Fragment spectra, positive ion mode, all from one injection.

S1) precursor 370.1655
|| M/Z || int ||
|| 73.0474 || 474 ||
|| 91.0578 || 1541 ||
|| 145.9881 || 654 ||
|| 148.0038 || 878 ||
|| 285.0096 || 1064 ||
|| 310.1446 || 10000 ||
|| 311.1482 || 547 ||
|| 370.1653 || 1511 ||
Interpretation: Losses from the precursor: C2H4O2 to 310.1446. Ranked ion formulas (unconfirmed): C21H24NO5+, score 0.31. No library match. Retention 173 s.

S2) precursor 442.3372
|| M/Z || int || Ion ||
|| 57.0343 || 832 || C3H5O+ ||
|| 59.0499 || 10000 || C3H7O+ ||
|| 117.0913 || 3088 || C6H13O2+ ||
|| 175.1324 || 851 ||  ||
|| 350.0767 || 591 ||  ||
Interpretation: Likely PPG (7), CC(O)COC(C)COC(C)COC(C)COC(C)COC(C)COC(C)CO (C21H44O8, [M+NH4]+). Class: Organooxygen compounds. (p = 0.84). Retention 174 s.
Chance of each structure for C21H44O8 [M+NH4]+: PPG (7), CC(O)COC(C)COC(C)COC(C)COC(C)COC(C)COC(C)CO (0.84); CC(O)COCC(C)OCC(C)OCC(C)OCC(C)OCC(C)OCC(C)O (0.03); something else (0.13)

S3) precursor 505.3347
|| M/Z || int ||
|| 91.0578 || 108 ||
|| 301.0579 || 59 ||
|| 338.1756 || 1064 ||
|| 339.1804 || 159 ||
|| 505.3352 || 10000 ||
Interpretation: The ion is C24H50NaO9+. This ion alone may not settle the call. Retention 175 s.

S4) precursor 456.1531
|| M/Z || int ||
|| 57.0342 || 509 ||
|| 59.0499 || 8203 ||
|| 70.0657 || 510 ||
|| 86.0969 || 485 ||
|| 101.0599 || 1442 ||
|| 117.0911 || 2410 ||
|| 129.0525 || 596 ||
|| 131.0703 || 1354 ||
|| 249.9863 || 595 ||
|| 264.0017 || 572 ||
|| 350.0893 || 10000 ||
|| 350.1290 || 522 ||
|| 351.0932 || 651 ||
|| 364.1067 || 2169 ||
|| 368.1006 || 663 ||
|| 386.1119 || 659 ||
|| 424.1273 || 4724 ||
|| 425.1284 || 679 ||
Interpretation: Losses from the precursor: CH4O to 424.1273. By mass alone: 131.0703 C6H11O3+, 117.0911 C6H13O2+, 101.0599 C5H9O2+, 70.0657 C4H8N+, 57.0342 C3H5O+. No confident formula. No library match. Retention 175 s.

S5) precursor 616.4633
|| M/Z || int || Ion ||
|| 57.0343 || 1061 || C3H5O+ ||
|| 59.0499 || 10000 || C3H7O+ ||
|| 86.0966 || 395 ||  ||
|| 101.0599 || 340 ||  ||
|| 115.0757 || 309 ||  ||
|| 117.0913 || 3564 || C6H13O2+ ||
|| 175.1331 || 353 ||  ||
Interpretation: [M+NH4]+ of C30H62O11; best candidate, uncertain: PPG (10), CC(O)COC(C)COC(C)COC(C)COC(C)COC(C)COC(C)COC(C)COC(C)COC(C)CO. Class: Organooxygen compounds. (p = 0.58). Retention 175 s.
Chance of each structure for C30H62O11 [M+NH4]+: PPG (10), CC(O)COC(C)COC(C)COC(C)COC(C)COC(C)COC(C)COC(C)COC(C)COC(C)CO (0.58); CC(O)COC(C)COC(C)COC(C)COC(C)COCC(C)OCC(C)OCC(C)OCC(C)OCC(C)O (0.06); something else (0.36)

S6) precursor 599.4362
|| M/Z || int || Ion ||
|| 57.0343 || 616 || C3H5O+ ||
|| 59.0499 || 10000 || C3H7O+ ||
|| 67.0339 || 1781 ||  ||
|| 82.1028 || 316 ||  ||
|| 101.0600 || 1378 || C5H9O2+ ||
|| 115.0755 || 402 || C6H11O2+ ||
|| 117.0915 || 2561 || C6H13O2+ ||
|| 486.1888 || 318 ||  ||
Interpretation: [M+H]+ of C30H62O11; a weak lead is CC(O)COC(C)COC(C)COC(C)COC(C)COCC(C)OCC(C)OCC(C)OCC(C)OCC(C)O or something close to it. Class: Organooxygen compounds. (p = 0.52). Retention 176 s.
Chance of each structure for C30H62O11 [M+H]+: PPG (10), CC(O)COC(C)COC(C)COC(C)COC(C)COC(C)COC(C)COC(C)COC(C)COC(C)CO (0.30); CC(O)COC(C)COC(C)COC(C)COC(C)COCC(C)OCC(C)OCC(C)OCC(C)OCC(C)O (0.13); something else (0.57)

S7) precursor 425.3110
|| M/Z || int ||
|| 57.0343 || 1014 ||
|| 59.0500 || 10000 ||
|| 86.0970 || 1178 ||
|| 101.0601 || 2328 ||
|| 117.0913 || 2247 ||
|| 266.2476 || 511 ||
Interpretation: By mass alone: 117.0913 C6H13O2+, 101.0601 C5H9O2+, 86.0970 C5H12N+. No confident formula. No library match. Retention 177 s.

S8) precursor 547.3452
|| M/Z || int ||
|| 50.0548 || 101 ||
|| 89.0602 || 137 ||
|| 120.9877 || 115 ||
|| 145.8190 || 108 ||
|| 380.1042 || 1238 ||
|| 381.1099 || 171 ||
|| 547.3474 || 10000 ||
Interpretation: The ion is C26H52NaO10+. This ion alone may not settle the call. Retention 177 s.

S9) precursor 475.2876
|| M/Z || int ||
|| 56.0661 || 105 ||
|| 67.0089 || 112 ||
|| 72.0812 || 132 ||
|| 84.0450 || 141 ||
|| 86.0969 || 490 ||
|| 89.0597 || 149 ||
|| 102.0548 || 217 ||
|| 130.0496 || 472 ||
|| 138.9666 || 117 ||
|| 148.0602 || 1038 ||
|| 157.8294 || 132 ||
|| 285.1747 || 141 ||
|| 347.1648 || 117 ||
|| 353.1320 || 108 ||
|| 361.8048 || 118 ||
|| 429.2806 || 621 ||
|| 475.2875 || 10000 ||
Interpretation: By mass alone: 102.0548 C4H8NO2+, 89.0597 C4H9O2+, 86.0969 C5H12N+, 84.0450 C4H6NO+, 72.0812 C4H10N+. No confident formula. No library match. Retention 177 s.

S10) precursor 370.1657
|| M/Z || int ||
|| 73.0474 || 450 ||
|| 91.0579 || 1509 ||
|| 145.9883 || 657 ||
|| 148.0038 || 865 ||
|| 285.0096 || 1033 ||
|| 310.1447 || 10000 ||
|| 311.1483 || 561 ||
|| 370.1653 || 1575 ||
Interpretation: Losses from the precursor: C2H4O2 to 310.1447. Ranked ion formulas (unconfirmed): C21H24NO5+, score 0.19. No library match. Retention 179 s.

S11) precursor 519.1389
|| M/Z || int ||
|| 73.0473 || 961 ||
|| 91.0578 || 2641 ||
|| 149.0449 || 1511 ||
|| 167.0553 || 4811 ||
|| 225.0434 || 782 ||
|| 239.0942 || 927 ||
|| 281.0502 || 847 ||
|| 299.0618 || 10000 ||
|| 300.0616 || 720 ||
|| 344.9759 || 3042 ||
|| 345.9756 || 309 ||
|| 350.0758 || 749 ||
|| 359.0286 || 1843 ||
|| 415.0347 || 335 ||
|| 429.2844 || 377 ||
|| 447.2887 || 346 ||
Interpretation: Likely siloxane background ion. (p = 0.95). Retention 179 s.

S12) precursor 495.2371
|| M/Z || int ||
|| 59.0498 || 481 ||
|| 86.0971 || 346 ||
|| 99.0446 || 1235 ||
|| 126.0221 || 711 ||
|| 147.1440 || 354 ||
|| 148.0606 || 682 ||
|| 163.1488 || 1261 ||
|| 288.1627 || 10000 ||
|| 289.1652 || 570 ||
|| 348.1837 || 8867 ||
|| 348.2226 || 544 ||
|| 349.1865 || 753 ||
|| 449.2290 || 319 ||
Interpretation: By mass alone: 163.1488 C12H19+, 99.0446 C5H7O2+. No confident formula. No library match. Retention 179 s.

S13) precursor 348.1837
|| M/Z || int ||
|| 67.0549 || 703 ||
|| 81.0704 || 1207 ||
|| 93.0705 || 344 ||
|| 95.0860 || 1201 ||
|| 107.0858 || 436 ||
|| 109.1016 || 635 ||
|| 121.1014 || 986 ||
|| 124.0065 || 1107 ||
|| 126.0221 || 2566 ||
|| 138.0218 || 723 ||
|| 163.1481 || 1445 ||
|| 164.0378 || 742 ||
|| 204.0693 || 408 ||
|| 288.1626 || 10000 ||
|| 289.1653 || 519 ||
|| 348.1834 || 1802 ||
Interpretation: Losses from the precursor: C2H4O2 to 288.1626. By mass alone: 121.1014 C9H13+, 109.1016 C8H13+, 95.0860 C7H11+, 81.0704 C6H9+, 67.0549 C5H7+. No confident formula. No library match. Retention 180 s.

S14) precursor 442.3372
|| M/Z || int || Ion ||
|| 57.0343 || 997 || C3H5O+ ||
|| 59.0500 || 10000 || C3H7O+ ||
|| 117.0912 || 3665 || C6H13O2+ ||
|| 175.1328 || 602 || C9H19O3+ ||
|| 350.0774 || 397 ||  ||
Interpretation: Likely PPG (7), CC(O)COC(C)COC(C)COC(C)COC(C)COC(C)COC(C)CO (C21H44O8, [M+NH4]+). Class: Organooxygen compounds. (p = 0.85). Retention 180 s.
Chance of each structure for C21H44O8 [M+NH4]+: PPG (7), CC(O)COC(C)COC(C)COC(C)COC(C)COC(C)COC(C)CO (0.85); CC(O)COCC(C)OCC(C)OCC(C)OCC(C)OCC(C)OCC(C)O (0.03); something else (0.12)

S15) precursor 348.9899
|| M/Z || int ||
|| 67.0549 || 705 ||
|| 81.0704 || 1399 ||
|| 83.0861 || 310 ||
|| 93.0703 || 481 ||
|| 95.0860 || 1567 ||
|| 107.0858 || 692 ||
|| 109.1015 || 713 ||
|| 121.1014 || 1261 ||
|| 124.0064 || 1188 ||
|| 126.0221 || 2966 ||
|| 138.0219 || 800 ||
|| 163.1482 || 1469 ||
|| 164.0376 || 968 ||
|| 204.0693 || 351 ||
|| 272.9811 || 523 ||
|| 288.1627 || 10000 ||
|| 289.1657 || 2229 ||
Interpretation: The ion is C9H18Cl3NaO4P+. A better scan would help confirm this. Some main peaks are unassigned, so the spectrum may be mixed. Retention 181 s.

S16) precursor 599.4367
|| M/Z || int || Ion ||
|| 57.0344 || 813 || C3H5O+ ||
|| 59.0499 || 10000 || C3H7O+ ||
|| 60.0538 || 304 ||  ||
|| 101.0602 || 1282 || C5H9O2+ ||
|| 117.0910 || 1887 || C6H13O2+ ||
|| 129.0643 || 302 ||  ||
|| 320.3170 || 356 ||  ||
|| 372.3524 || 308 ||  ||
Interpretation: [M+H]+ of C30H62O11; a weak lead is CC(O)COC(C)COC(C)COC(C)COC(C)COCC(C)OCC(C)OCC(C)OCC(C)OCC(C)O or something close to it. Class: Organooxygen compounds. (p = 0.52). Retention 181 s.
Chance of each structure for C30H62O11 [M+H]+: PPG (10), CC(O)COC(C)COC(C)COC(C)COC(C)COC(C)COC(C)COC(C)COC(C)COC(C)CO (0.30); CC(O)COC(C)COC(C)COC(C)COC(C)COCC(C)OCC(C)OCC(C)OCC(C)OCC(C)O (0.13); something else (0.57)

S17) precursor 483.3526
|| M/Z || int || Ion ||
|| 57.0343 || 943 || C3H5O+ ||
|| 59.0499 || 10000 || C3H7O+ ||
|| 101.0601 || 2072 || C5H9O2+ ||
|| 109.1017 || 303 ||  ||
|| 117.0912 || 2400 || C6H13O2+ ||
|| 175.1331 || 321 ||  ||
|| 316.1940 || 1696 ||  ||
Interpretation: [M+H]+ of C24H50O9; best candidate, uncertain: PPG (8), CC(O)COC(C)COC(C)COC(C)COC(C)COC(C)COC(C)COC(C)CO. Class: Organooxygen compounds. (p = 0.57). Retention 182 s.
Chance of each structure for C24H50O9 [M+H]+: PPG (8), CC(O)COC(C)COC(C)COC(C)COC(C)COC(C)COC(C)COC(C)CO (0.57); something else (0.43)

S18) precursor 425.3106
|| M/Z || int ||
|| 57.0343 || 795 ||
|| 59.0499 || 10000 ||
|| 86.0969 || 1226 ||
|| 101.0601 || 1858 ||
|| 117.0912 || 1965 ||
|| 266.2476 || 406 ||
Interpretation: By mass alone: 117.0912 C6H13O2+, 101.0601 C5H9O2+, 86.0969 C5H12N+. No confident formula. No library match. Retention 183 s.

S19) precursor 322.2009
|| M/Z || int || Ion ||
|| 57.0706 || 1240 || C4H9+ ||
|| 59.0500 || 2949 || C3H7O+ ||
|| 101.0600 || 490 || C5H9O2+ ||
|| 112.9579 || 2115 ||  ||
|| 127.0326 || 504 ||  ||
|| 130.9682 || 952 ||  ||
|| 136.0757 || 10000 || C8H10NO+ ||
|| 176.0379 || 2166 ||  ||
|| 179.0704 || 5913 || C10H11O3+ ||
|| 196.0970 || 6899 || C10H14NO3+ ||
|| 228.8986 || 471 ||  ||
|| 246.9097 || 1732 ||  ||
|| 249.9031 || 556 ||  ||
|| 254.8831 || 1180 ||  ||
|| 262.2136 || 1987 ||  ||
|| 276.8643 || 881 ||  ||
|| 294.8358 || 2272 ||  ||
|| 298.8723 || 1407 ||  ||
Interpretation: [M+H]+ of C18H27NO4; a weak lead is methyl (2S)-3-(4-hydroxyphenyl)-2-(octanoylamino)propanoate, CCCCCCCC(=O)NC(Cc1ccc(O)cc1)C(=O)OC or something close to it. Class: Carboxylic acids and derivatives. (p = 0.52). Retention 184 s.
Chance of each structure for C18H27NO4 [M+H]+: methyl (2S)-3-(4-hydroxyphenyl)-2-(octanoylamino)propanoate, CCCCCCCC(=O)NC(Cc1ccc(O)cc1)C(=O)OC (0.41); something else (0.59)

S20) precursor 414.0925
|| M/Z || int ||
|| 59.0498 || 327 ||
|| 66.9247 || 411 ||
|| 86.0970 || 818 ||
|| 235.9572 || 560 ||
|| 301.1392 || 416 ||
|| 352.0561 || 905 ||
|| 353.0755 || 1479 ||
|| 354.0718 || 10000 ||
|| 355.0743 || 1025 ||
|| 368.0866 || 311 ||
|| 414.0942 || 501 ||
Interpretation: Losses from the precursor: C2H4O2 to 354.0718. By mass alone: 86.0970 C5H12N+. No confident formula. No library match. Retention 184 s.

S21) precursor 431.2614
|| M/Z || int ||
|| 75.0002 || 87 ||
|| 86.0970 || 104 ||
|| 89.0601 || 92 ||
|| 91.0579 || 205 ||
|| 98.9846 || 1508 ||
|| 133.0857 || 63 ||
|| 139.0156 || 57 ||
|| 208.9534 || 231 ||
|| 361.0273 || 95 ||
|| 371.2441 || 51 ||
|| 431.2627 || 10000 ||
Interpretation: By mass alone: 89.0601 C4H9O2+, 86.0970 C5H12N+. No confident formula. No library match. Retention 184 s.

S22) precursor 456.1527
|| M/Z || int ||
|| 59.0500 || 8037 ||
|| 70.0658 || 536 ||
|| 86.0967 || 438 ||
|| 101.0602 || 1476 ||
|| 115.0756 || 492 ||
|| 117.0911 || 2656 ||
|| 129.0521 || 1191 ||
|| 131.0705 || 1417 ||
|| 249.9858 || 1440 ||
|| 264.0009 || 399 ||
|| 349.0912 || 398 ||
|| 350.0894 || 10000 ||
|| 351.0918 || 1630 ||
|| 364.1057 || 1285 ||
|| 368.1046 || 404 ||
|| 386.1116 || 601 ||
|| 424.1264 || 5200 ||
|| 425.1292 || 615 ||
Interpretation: By mass alone: 131.0705 C6H11O3+, 117.0911 C6H13O2+, 101.0602 C5H9O2+, 70.0658 C4H8N+. No confident formula. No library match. Retention 184 s.

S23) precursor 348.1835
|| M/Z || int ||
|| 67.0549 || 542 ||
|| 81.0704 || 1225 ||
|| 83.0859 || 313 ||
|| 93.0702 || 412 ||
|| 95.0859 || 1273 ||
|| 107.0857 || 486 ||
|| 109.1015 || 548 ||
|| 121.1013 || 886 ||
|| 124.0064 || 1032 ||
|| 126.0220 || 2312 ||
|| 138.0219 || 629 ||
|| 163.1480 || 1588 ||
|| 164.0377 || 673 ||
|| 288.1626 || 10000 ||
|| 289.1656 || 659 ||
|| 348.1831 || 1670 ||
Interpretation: Losses from the precursor: C2H4O2 to 288.1626. By mass alone: 121.1013 C9H13+, 109.1015 C8H13+, 95.0859 C7H11+, 81.0704 C6H9+, 67.0549 C5H7+. No confident formula. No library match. Retention 186 s.

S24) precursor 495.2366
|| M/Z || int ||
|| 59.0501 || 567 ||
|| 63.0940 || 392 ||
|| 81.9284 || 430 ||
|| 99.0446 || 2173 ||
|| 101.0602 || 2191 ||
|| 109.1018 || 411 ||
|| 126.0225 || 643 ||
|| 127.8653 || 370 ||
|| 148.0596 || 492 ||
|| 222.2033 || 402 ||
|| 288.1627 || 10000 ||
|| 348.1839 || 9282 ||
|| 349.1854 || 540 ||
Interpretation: By mass alone: 101.0602 C5H9O2+, 99.0446 C5H7O2+. Ranked ion formulas (unconfirmed): C23H36N4O6P+, score 0.13. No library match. Retention 186 s.

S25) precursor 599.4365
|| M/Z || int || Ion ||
|| 57.0342 || 1030 || C3H5O+ ||
|| 59.0499 || 10000 || C3H7O+ ||
|| 101.0602 || 1299 || C5H9O2+ ||
|| 115.0754 || 332 ||  ||
|| 117.0912 || 1987 || C6H13O2+ ||
Interpretation: [M+H]+ of C30H62O11; a weak lead is CC(O)COC(C)COC(C)COC(C)COC(C)COCC(C)OCC(C)OCC(C)OCC(C)OCC(C)O or something close to it. Class: Organooxygen compounds. (p = 0.52). Retention 189 s.
Chance of each structure for C30H62O11 [M+H]+: PPG (10), CC(O)COC(C)COC(C)COC(C)COC(C)COC(C)COC(C)COC(C)COC(C)COC(C)CO (0.30); CC(O)COC(C)COC(C)COC(C)COC(C)COCC(C)OCC(C)OCC(C)OCC(C)OCC(C)O (0.13); something else (0.57)

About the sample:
Organism: Bathymodiolus gladius
MS platform: Q Exactive
Study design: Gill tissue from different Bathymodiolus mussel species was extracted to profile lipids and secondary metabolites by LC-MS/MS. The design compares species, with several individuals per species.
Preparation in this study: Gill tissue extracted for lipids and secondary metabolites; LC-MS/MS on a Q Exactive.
Sample metadata: material: gill tissue
Project: Bathymodiolus comp
Repository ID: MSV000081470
